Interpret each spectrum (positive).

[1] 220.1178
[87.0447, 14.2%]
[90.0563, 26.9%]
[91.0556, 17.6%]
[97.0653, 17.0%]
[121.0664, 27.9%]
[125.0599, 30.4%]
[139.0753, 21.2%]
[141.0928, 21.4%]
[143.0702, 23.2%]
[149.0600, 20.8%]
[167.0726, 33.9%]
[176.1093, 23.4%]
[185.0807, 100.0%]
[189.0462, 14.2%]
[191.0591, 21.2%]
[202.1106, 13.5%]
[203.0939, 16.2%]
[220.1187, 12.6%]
Likely formula C9H14O5 ([M+NH4]+, ion C9H18NO5+). Eluted at 0.7 min.

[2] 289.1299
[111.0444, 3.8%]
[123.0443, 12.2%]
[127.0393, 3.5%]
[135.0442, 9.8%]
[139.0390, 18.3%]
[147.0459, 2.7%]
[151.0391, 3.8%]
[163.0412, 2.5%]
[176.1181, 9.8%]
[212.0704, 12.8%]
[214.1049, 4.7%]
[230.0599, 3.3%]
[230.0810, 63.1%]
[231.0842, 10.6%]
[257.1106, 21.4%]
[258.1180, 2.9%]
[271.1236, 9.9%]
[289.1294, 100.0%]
Ion formula probably C14H17N4O3+. A better scan would help confirm this. Confidence 0.89. Eluted at 0.7 min.
Peak assignments: 111.0444 C6H7O2+; 123.0443 C7H7O2+; 127.0393 C6H7O3+; 135.0442 C8H7O2+; 139.0390 C7H7O3+; 151.0391 C8H7O3+; 176.1181 C10H14N3+; 212.0704 C13H10NO2+ (loss of CH7N3O); 230.0810 C13H12NO3+ (loss of CH5N3); 289.1294 C14H17N4O3+ precursor

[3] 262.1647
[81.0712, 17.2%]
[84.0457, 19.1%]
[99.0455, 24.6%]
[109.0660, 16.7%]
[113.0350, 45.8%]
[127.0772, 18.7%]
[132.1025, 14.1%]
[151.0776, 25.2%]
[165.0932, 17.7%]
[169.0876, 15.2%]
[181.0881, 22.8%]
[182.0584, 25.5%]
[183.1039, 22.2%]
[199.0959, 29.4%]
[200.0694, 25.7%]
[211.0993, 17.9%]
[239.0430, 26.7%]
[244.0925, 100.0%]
Ion formula probably C12H24NO5+. A better scan would help confirm this. Much of the strong signal is not assigned to this ion. Eluted at 0.7 min.

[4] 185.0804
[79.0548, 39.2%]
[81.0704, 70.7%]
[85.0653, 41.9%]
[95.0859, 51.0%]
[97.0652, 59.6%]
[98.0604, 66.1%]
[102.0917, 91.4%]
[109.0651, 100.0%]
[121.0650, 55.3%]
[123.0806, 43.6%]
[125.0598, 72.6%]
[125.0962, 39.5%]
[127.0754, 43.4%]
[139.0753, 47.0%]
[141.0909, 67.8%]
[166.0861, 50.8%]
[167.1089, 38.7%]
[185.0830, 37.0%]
Likely formula C9H12O4 ([M+H]+, ion C9H13O4+). Confidence 0.80. Eluted at 0.7 min.
Peak assignments: 79.0548 C6H7+; 81.0704 C6H9+; 85.0653 C5H9O+; 95.0859 C7H11+ (loss of C2H2O4); 97.0652 C6H9O+ (loss of C3H4O3); 109.0651 C7H9O+ (loss of C2H4O3); 121.0650 C8H9O+ (loss of CH2O2 + H2O); 123.0806 C8H11O+ (loss of CH2O3); 125.0598 C7H9O2+ (loss of C2H4O2); 127.0754 C7H11O2+ (loss of C2H2O2); 139.0753 C8H11O2+ (loss of CH2O2); 141.0909 C8H13O2+ (loss of CO2); 185.0830 C9H13O4+ precursor

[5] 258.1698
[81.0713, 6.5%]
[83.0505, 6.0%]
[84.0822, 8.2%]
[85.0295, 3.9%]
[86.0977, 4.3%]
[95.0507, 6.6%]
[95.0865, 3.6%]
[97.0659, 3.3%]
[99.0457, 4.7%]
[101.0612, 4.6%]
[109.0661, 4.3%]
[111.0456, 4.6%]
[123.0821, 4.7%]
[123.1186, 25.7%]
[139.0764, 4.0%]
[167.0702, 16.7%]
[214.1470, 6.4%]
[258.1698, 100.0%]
Ion formula probably C13H24NO4+. Eluted at 0.8 min.

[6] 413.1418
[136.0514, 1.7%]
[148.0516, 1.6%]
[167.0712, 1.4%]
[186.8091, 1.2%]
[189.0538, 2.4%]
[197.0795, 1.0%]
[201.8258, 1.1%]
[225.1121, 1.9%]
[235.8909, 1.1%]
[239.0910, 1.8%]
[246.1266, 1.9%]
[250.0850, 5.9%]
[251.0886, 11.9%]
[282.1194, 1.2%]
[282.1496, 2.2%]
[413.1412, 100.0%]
[M+Na]+ of C17H26O10; a weak lead is COc1cc(CC(O)CO)cc(OC)c1OC1OC(CO)C(O)C(O)C1O or something close to it. Confidence 0.64. Eluted at 0.8 min.
Peak assignments: 136.0514 C8H8O2+•; 148.0516 C9H8O2+•; 167.0712 C9H11O3+; 197.0795 C8H14NaO4+; 225.1121 C12H17O4+; 239.0910 C12H15O5+; 251.0886 C11H16NaO5+; 413.1412 C17H26NaO10+ precursor
Chance of each structure for C17H26O10 [M+Na]+: COc1cc(CC(O)CO)cc(OC)c1OC1OC(CO)C(O)C(O)C1O 0.64; something else 0.36

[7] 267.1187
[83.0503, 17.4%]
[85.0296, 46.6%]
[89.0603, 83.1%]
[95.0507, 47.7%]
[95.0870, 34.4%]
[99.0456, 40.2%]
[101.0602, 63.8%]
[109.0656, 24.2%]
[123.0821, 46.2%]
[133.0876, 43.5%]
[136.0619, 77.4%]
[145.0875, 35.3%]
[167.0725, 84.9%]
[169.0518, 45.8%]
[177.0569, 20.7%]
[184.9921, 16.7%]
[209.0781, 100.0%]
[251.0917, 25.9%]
By mass alone: 136.0619 C5H6N5+, 109.0656 C7H9O+, 101.0602 C5H9O2+, 89.0603 C4H9O2+. Often a marker: 136.0619 (protonated adenine), 89.0603 (polyethylene glycol unit); isomers are possible. No formula scored well. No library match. Eluted at 0.8 min.

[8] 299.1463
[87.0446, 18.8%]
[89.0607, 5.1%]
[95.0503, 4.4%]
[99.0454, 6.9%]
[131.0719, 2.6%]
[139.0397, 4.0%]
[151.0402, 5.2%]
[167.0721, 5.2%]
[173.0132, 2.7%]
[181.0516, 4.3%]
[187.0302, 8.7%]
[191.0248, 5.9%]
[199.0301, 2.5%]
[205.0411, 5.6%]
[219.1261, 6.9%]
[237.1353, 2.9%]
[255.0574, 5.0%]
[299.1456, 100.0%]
By mass alone: 87.0446 C4H7O2+. No formula scored well. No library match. Eluted at 0.8 min.

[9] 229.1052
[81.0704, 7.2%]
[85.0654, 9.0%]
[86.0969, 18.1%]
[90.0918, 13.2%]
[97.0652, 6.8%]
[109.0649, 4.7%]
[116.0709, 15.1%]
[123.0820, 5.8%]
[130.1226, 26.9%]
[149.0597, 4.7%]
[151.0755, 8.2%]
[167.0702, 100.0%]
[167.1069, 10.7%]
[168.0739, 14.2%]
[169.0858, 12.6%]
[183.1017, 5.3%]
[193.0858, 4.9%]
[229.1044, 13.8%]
By mass alone: 90.0918 C4H12NO+, 86.0969 C5H12N+, 85.0654 C5H9O+. Often a marker: 86.0969 (leucine or isoleucine immonium); isomers are possible. No formula scored well. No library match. Eluted at 0.8 min.

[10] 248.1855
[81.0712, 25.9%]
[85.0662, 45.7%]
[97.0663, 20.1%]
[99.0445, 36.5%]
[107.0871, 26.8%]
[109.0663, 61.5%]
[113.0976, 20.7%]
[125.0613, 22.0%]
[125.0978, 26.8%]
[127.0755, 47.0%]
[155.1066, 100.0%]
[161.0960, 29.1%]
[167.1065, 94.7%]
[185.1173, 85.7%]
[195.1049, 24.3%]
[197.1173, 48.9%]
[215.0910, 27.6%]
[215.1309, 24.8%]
Likely formula C12H22O4 ([M+NH4]+, ion C12H26NO4+). Eluted at 0.8 min.

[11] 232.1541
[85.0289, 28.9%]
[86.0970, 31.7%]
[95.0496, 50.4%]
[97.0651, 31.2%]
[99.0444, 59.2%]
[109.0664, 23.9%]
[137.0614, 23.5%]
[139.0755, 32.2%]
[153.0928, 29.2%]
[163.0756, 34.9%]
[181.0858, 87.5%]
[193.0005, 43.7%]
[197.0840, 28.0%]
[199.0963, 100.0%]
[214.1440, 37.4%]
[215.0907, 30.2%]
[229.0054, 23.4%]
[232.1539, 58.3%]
Ion formula probably C11H22NO4+. Much of the strong signal is not assigned to this ion. Eluted at 0.8 min.

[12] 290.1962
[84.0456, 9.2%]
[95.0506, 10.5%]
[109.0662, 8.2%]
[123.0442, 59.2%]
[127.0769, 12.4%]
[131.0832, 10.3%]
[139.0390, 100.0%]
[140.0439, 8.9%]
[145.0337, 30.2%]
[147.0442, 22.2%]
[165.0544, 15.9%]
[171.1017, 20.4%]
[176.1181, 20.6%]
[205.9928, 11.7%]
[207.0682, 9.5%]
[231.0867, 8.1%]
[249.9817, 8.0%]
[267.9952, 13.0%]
By mass alone: 171.1017 C9H15O3+. No formula scored well. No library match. Eluted at 0.8 min.

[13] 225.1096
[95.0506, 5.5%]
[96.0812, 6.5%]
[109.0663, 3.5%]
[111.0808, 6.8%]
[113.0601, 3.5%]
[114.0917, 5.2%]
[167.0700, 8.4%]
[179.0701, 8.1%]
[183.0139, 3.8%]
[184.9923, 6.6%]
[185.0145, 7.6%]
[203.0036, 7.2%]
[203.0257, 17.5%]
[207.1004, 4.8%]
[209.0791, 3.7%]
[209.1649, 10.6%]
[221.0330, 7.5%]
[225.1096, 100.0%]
Likely formula C10H18O4 ([M+Na]+, ion C10H18NaO4+). Eluted at 0.9 min.

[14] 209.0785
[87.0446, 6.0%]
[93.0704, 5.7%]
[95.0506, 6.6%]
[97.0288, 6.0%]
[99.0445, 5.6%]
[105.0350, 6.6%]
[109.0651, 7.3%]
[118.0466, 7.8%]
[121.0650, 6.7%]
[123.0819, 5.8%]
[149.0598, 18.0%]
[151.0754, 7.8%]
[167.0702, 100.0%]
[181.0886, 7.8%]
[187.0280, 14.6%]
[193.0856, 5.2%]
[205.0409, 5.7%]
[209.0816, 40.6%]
Likely formula C9H14O4 ([M+Na]+, ion C9H14NaO4+). This ion alone may not settle the call. Confidence 0.89. Eluted at 0.9 min.
Peak assignments: 87.0446 C4H7O2+; 93.0704 C7H9+; 97.0288 C5H5O2+; 99.0445 C5H7O2+; 109.0651 C7H9O+; 121.0650 C8H9O+ (loss of CH5NaO3); 149.0598 C9H9O2+ (loss of H5NaO2); 151.0754 C9H11O2+ (loss of H3NaO2); 167.0702 C9H11O3+ (loss of H3NaO)

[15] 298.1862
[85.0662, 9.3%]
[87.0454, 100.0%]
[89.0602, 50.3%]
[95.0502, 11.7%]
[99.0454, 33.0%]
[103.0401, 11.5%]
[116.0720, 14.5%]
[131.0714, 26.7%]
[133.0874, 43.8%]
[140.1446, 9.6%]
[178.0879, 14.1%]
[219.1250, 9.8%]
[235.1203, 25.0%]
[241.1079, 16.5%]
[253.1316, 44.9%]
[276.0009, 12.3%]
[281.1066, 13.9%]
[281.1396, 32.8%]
The ion is C12H28NO7+. A better scan would help confirm this. Eluted at 0.9 min.

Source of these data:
Source given for the study: environmental samples
MS platform: Q-Exactive
Preparation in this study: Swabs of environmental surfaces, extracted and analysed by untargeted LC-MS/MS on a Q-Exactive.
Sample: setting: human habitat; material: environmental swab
Title: MS Human Habitat Group 2
Accession: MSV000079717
